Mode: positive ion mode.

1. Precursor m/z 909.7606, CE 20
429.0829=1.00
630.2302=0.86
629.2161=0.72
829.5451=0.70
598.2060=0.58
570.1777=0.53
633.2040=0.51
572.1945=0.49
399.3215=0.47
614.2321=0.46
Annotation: Composition C57H101N2O6+; not identified further. This ion alone may not settle the call. Retention time: 466 s.

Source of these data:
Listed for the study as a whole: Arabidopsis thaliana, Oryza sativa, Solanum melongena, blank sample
Mass spectrometer: Waters XEVO-G2QTOF
Dataset: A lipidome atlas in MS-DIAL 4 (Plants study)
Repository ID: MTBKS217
